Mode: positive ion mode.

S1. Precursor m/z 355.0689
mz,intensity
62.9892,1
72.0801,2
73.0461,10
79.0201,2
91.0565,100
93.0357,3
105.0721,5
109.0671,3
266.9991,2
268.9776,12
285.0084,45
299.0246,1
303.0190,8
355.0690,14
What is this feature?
Likely siloxane background ion. (p = 0.95). RT = 3.9 min

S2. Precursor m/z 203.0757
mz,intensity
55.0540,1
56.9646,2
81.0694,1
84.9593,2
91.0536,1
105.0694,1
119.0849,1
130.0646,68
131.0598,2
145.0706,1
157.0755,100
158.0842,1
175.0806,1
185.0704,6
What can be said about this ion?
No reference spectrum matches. No confident formula. Low-mass fragments fit 130.0646 C9H8N+. RT = 3.9 min

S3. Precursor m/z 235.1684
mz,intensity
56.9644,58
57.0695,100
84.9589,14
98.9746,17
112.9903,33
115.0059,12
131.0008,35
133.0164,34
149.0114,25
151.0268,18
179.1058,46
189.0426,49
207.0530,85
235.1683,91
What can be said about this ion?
Ion formula probably C15H23O2+. May be an in-source fragment. Much of the strong signal is not assigned to this ion. RT = 3.9 min

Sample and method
Species: Homo sapiens
Instrument: Orbitrap Fusion Lumos
This injection: extract: cold ethanol protein precipitation; material: plasma (NIST SRM 1950); method: C18 HSS T3, positive mode
Study: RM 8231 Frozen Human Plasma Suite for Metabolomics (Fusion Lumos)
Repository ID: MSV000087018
